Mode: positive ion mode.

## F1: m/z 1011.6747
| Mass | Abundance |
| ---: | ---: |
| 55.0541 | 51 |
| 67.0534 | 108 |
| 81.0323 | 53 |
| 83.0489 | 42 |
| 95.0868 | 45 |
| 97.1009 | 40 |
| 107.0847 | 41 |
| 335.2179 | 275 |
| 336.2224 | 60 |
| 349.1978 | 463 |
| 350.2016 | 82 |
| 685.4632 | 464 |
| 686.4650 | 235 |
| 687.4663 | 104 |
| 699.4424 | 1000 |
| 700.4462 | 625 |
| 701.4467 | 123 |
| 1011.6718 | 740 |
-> Ion formula probably C57H96NaO13+. Retention 9.4 min.
Peaks:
- m/z 1011.6718 C57H96NaO13+ precursor
- m/z 349.1978 C18H30NaO5+
- m/z 335.2179 C18H32NaO4+
- m/z 107.0847 C8H11+
- m/z 97.1009 C7H13+
- m/z 83.0489 C5H7O+
- m/z 67.0534 C5H7+
- m/z 55.0541 C4H7+

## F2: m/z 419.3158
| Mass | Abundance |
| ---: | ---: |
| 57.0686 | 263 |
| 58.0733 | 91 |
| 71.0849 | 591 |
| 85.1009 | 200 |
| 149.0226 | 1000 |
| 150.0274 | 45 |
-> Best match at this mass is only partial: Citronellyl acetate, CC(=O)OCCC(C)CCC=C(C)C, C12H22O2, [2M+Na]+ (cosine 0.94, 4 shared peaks). Tentative formulas, best first: C26H43O4+ 0.75. If right, neutral C26H42O4, [M+H]+. If C26H43O4+: peaks explained: 149.0226 C8H5O3+, 85.1009 C6H13+, 71.0849 C5H11+. Retention 9.8 min.

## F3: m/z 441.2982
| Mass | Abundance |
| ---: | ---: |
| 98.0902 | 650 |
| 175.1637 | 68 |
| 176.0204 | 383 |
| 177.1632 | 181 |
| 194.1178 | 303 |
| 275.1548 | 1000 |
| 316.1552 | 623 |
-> Ion formula probably C26H42NaO4+. A better scan would help confirm this. Much of the strong signal is not assigned to this ion. Retention 9.5 min.

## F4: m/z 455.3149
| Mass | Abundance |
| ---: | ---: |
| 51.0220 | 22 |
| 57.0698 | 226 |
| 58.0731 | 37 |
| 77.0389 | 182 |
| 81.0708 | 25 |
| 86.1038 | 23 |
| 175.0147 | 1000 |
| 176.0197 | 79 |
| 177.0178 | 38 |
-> Ion C27H44NaO4+, likely [M+Na]+ of C27H44O4; structure open. Another ion of the same compound would help confirm this. (p = 0.76). Retention 9.7 min.
Peaks:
- m/z 77.0389 C6H5+
- m/z 57.0698 C4H9+

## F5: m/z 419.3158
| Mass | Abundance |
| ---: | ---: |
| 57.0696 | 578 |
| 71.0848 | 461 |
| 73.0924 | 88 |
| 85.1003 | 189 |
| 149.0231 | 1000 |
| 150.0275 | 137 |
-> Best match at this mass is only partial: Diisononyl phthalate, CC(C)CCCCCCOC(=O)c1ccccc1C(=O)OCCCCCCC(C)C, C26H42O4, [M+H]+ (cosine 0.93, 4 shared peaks). Tentative formulas, best first: C26H43O4+ 0.82. If right, neutral C26H42O4, [M+H]+. If C26H43O4+: peaks explained: 149.0231 C8H5O3+, 85.1003 C6H13+, 71.0848 C5H11+, 57.0696 C4H9+. Retention 9.8 min.

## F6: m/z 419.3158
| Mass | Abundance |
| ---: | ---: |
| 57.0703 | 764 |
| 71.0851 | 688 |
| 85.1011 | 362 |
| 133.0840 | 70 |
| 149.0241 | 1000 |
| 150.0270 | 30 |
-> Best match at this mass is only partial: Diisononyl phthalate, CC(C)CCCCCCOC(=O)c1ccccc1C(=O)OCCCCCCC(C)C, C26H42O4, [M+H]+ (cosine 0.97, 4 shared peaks). Tentative formulas, best first: C26H43O4+ 0.89. If right, neutral C26H42O4, [M+H]+. If C26H43O4+: fragment formulas: 149.0241 C8H5O3+, 85.1011 C6H13+, 71.0851 C5H11+, 57.0703 C4H9+. Retention 9.7 min.

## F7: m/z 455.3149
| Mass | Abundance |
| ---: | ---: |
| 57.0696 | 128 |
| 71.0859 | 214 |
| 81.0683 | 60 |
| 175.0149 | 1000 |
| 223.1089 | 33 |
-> Ion C27H44NaO4+, likely [M+Na]+ of C27H44O4; structure open. Another ion of the same compound would help confirm this. (p = 0.72). Retention 9.8 min.
Peaks:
- m/z 71.0859 C5H11+
- m/z 57.0696 C4H9+

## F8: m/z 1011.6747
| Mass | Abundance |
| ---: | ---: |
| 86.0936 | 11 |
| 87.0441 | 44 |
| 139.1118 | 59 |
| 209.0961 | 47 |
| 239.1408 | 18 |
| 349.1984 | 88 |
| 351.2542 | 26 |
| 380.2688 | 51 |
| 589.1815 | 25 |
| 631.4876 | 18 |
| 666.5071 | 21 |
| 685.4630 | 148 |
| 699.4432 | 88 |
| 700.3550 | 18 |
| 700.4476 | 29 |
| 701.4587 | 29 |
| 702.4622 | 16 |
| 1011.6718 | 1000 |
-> Ion formula probably C57H96NaO13+. Retention 9.4 min.
Peaks:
- m/z 1011.6718 C57H96NaO13+ precursor
- m/z 685.4630 C39H66NaO8+
- m/z 631.4876 C37H68NaO6+
- m/z 351.2542 C21H35O4+
- m/z 349.1984 C18H30NaO5+
- m/z 239.1408 C15H20NaO+
- m/z 209.0961 C15H13O+
- m/z 139.1118 C9H15O+
- m/z 87.0441 C4H7O2+

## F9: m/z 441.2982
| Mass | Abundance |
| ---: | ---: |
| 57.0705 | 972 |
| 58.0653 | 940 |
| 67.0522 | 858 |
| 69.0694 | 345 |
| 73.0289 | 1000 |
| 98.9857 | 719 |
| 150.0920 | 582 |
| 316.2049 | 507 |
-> Ion formula probably C26H42NaO4+. A better scan would help confirm this. (p = 0.79). Retention 9.5 min.
Ranked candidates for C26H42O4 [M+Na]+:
- 0.23 Diisononyl phthalate, CC(C)CCCCCCOC(=O)c1ccccc1C(=O)OCCCCCCC(C)C
- 0.07 Bis(3,5,5-trimethylhexyl) phthalate, CC(CCOC(=O)c1ccccc1C(=O)OCCC(C)CC(C)(C)C)CC(C)(C)C
- 0.05 bis(2-ethylheptyl) benzene-1,2-dicarboxylate, CCCCCC(CC)COC(=O)c1ccccc1C(=O)OCC(CC)CCCCC
- 0.65 none of these
Peaks:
- m/z 73.0289 C3H5O2+
- m/z 69.0694 C5H9+
- m/z 57.0705 C4H9+

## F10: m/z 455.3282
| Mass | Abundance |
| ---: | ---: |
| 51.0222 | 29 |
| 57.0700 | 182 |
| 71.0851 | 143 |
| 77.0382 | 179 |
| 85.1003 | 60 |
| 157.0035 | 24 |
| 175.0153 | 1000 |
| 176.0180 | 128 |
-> [M+H]+ of C26H47O4P; a weak lead is bis(8-methylnonyl) phenyl phosphate, CC(C)CCCCCCCOP(=O)(OCCCCCCCC(C)C)Oc1ccccc1 or something close to it. Class: Organic phosphoric acids and derivatives. (p = 0.51). Retention 9.5 min.
Ranked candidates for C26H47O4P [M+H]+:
- 0.24 bis(8-methylnonyl) phenyl phosphate, CC(C)CCCCCCCOP(=O)(OCCCCCCCC(C)C)Oc1ccccc1
- 0.05 didecyl phenyl phosphate, CCCCCCCCCCOP(=O)(OCCCCCCCCCC)Oc1ccccc1
- 0.05 CC(C)CCCC(C)CCCC(C)CCCC(C)CCOP(=O)(O)Oc1ccccc1 (in silico)
- 0.66 none of these
Peaks:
- m/z 175.0153 C6H8O4P+
- m/z 85.1003 C6H13+
- m/z 77.0382 C6H5+
- m/z 71.0851 C5H11+
- m/z 57.0700 C4H9+

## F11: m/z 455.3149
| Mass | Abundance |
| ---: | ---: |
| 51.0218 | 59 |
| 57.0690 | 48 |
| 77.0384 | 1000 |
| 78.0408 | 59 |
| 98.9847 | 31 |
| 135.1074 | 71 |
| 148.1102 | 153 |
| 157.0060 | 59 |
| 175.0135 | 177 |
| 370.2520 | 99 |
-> [M+Na]+ of C27H44O4; a weak lead is 2-O-(6-methylheptyl) 1-O-undecyl benzene-1,2-dicarboxylate, CCCCCCCCCCCOC(=O)c1ccccc1C(=O)OCCCCCC(C)C or something close to it. Another ion of the same compound would help confirm this. (p = 0.50). Retention 9.8 min.
Peaks:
- m/z 77.0384 C6H5+
- m/z 57.0690 C4H9+

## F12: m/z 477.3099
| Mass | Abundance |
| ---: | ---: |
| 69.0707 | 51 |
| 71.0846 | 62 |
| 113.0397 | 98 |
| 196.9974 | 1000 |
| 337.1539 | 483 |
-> Ion C26H47NaO4P+, likely [M+Na]+ of C26H47O4P; structure open. (p = 0.72). Retention 9.5 min.
Ranked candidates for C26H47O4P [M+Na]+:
- 0.45 bis(8-methylnonyl) phenyl phosphate, CC(C)CCCCCCCOP(=O)(OCCCCCCCC(C)C)Oc1ccccc1
- 0.55 none of these
Peaks:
- m/z 337.1539 C16H27NaO4P+
- m/z 196.9974 C6H7NaO4P+
- m/z 71.0846 C5H11+
- m/z 69.0707 C5H9+

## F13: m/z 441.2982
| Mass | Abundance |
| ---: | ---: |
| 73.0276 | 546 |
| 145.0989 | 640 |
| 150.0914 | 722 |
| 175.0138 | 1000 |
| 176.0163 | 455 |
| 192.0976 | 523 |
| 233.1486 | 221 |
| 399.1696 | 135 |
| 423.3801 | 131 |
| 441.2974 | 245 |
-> Ion formula probably C26H42NaO4+. A better scan would help confirm this. Retention 9.5 min.

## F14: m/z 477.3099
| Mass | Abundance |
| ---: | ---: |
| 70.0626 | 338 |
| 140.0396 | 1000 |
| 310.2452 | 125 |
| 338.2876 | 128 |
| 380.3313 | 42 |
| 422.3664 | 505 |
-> Ion formula C26H47NaO4P+; adduct and structure open. A better scan would help confirm this. Retention 9.5 min.

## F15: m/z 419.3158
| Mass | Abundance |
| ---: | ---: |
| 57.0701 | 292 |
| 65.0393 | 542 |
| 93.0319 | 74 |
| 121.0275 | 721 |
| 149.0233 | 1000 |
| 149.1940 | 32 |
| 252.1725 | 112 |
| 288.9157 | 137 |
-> Ion C26H43O4+, likely [M+H]+ of C26H42O4; structure open. Class: Benzene and substituted derivatives. (p = 0.98). Retention 9.7 min.
Ranked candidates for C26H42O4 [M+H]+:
- 0.14 Diisononyl phthalate, CC(C)CCCCCCOC(=O)c1ccccc1C(=O)OCCCCCCC(C)C
- 0.10 Octyl decyl phthalate, CCCCCCCCCCOC(=O)c1ccccc1C(=O)OCCCCCCCC
- 0.04 Dinonyl phthalate, CCCCCCCCCOC(=O)c1ccccc1C(=O)OCCCCCCCCC
- 0.04 1-O-heptyl 2-O-undecyl benzene-1,2-dicarboxylate, CCCCCCCCCCCOC(=O)c1ccccc1C(=O)OCCCCCCC
- 0.68 none of these
Peaks:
- m/z 252.1725 C15H24O3+•
- m/z 149.0233 C8H5O3+
- m/z 121.0275 C7H5O2+
- m/z 65.0393 C5H5+
- m/z 57.0701 C4H9+

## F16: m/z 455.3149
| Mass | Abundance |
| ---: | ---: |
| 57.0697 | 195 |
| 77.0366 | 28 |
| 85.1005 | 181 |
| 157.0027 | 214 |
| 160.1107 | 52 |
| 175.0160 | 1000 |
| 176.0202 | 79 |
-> [M+Na]+ of C27H44O4; a weak lead is 2-O-(6-methylheptyl) 1-O-undecyl benzene-1,2-dicarboxylate, CCCCCCCCCCCOC(=O)c1ccccc1C(=O)OCCCCCC(C)C or something close to it. Class: Benzene and substituted derivatives. Another ion of the same compound would help confirm this. (p = 0.51). Retention 9.8 min.
Peaks:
- m/z 85.1005 C6H13+
- m/z 57.0697 C4H9+

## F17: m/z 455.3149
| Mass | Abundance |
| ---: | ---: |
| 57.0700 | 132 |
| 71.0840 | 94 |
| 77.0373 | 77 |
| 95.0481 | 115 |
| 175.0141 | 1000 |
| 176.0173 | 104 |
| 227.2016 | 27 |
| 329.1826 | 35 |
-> Ion formula C27H44NaO4+; adduct and structure open. Another ion of the same compound would help confirm this. Retention 9.8 min.

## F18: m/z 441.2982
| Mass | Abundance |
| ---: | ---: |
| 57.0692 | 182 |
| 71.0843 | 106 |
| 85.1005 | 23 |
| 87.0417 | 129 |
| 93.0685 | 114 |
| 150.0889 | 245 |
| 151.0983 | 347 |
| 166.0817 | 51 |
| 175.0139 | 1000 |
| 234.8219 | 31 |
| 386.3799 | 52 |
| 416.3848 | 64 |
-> Ion formula probably C26H42NaO4+. A better scan would help confirm this. Retention 9.4 min.

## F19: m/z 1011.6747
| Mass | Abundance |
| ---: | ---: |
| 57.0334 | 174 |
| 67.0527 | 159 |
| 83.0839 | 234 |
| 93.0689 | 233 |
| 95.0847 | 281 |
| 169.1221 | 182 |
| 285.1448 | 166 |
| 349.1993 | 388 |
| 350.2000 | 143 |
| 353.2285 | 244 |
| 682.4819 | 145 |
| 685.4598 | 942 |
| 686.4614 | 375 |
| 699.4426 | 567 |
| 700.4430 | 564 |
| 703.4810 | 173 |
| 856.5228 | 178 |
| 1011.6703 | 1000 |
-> Ion formula probably C57H96NaO13+. A better scan would help confirm this. (p = 0.83). Retention 9.4 min.
Peaks:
- m/z 1011.6703 C57H96NaO13+ precursor
- m/z 703.4810 C41H67O9+
- m/z 353.2285 C18H34NaO5+
- m/z 285.1448 C16H22NaO3+
- m/z 169.1221 C10H17O2+
- m/z 95.0847 C7H11+
- m/z 93.0689 C7H9+
- m/z 57.0334 C3H5O+

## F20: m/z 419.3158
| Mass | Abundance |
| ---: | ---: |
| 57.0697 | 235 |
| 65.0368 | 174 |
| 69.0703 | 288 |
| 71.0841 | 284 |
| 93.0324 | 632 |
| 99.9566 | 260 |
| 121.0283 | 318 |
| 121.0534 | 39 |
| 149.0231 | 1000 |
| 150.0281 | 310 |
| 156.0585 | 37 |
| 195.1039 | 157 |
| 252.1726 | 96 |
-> Ion C26H43O4+, likely [M+H]+ of C26H42O4; structure open. Class: Benzene and substituted derivatives. A better scan would help confirm this. (p = 0.91). Retention 9.8 min.
Ranked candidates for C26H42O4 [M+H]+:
- 0.13 Diisononyl phthalate, CC(C)CCCCCCOC(=O)c1ccccc1C(=O)OCCCCCCC(C)C
- 0.09 Octyl decyl phthalate, CCCCCCCCCCOC(=O)c1ccccc1C(=O)OCCCCCCCC
- 0.04 Dinonyl phthalate, CCCCCCCCCOC(=O)c1ccccc1C(=O)OCCCCCCCCC
- 0.03 1-O-heptyl 2-O-undecyl benzene-1,2-dicarboxylate, CCCCCCCCCCCOC(=O)c1ccccc1C(=O)OCCCCCCC
- 0.71 none of these
Peaks:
- m/z 149.0231 C8H5O3+
- m/z 121.0283 C7H5O2+
- m/z 69.0703 C5H9+
- m/z 57.0697 C4H9+

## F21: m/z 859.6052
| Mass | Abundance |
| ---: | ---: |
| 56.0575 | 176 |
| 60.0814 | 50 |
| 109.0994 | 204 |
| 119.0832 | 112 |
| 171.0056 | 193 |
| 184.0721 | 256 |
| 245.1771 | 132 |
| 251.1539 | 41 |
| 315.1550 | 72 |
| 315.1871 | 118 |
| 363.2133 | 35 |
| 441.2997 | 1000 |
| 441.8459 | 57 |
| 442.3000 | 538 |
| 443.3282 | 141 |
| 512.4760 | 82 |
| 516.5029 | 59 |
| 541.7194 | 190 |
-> Ion formula C52H84NaO8+; adduct and structure open. A better scan would help confirm this. (p = 0.97). Retention 9.4 min.
Peaks:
- m/z 315.1550 C17H24NaO4+

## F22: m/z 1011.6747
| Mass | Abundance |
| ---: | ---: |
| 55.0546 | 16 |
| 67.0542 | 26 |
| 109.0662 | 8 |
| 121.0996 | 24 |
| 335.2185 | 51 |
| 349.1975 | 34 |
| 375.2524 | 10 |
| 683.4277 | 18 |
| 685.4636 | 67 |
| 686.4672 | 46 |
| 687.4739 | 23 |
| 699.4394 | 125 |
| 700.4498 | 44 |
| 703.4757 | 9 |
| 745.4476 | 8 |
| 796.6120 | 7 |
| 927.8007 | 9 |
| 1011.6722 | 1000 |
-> Ion formula probably C57H96NaO13+. (p = 0.85). Retention 9.4 min.
Peaks:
- m/z 1011.6722 C57H96NaO13+ precursor
- m/z 700.4498 C39H65NaO9+•
- m/z 349.1975 C18H30NaO5+
- m/z 335.2185 C18H32NaO4+
- m/z 67.0542 C5H7+
- m/z 55.0546 C4H7+

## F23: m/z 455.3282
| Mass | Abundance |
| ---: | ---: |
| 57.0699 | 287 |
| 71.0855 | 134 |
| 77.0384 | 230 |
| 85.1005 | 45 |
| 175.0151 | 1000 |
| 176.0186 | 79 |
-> [M+H]+ of C26H47O4P; a weak lead is bis(8-methylnonyl) phenyl phosphate, CC(C)CCCCCCCOP(=O)(OCCCCCCCC(C)C)Oc1ccccc1 or something close to it. Class: Organic phosphoric acids and derivatives. (p = 0.51). Retention 9.5 min.
Ranked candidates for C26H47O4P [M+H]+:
- 0.24 bis(8-methylnonyl) phenyl phosphate, CC(C)CCCCCCCOP(=O)(OCCCCCCCC(C)C)Oc1ccccc1
- 0.05 didecyl phenyl phosphate, CCCCCCCCCCOP(=O)(OCCCCCCCCCC)Oc1ccccc1
- 0.05 CC(C)CCCC(C)CCCC(C)CCCC(C)CCOP(=O)(O)Oc1ccccc1 (in silico)
- 0.66 none of these
Peaks:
- m/z 175.0151 C6H8O4P+
- m/z 85.1005 C6H13+
- m/z 77.0384 C6H5+
- m/z 71.0855 C5H11+
- m/z 57.0699 C4H9+

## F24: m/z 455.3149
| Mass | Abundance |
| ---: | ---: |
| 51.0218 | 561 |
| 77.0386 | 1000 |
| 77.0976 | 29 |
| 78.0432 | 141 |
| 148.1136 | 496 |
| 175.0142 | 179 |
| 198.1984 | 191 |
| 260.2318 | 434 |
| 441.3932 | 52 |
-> Ion formula probably C27H44NaO4+. Another ion of the same compound would help confirm this. Retention 9.8 min.

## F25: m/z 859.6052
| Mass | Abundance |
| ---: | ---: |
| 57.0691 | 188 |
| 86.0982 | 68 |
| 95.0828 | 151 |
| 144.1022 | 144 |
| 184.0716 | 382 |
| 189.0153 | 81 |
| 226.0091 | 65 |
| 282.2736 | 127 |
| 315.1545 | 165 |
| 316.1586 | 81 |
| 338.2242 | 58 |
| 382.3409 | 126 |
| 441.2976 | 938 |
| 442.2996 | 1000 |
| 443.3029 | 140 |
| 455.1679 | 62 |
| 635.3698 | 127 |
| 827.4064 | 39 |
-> Low-mass fragments fit 144.1022 C7H14NO2+, 57.0691 C4H9+. Retention 9.5 min.

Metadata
Species: Tunicata
MS platform: 6545 Q-TOF LC/MS
Study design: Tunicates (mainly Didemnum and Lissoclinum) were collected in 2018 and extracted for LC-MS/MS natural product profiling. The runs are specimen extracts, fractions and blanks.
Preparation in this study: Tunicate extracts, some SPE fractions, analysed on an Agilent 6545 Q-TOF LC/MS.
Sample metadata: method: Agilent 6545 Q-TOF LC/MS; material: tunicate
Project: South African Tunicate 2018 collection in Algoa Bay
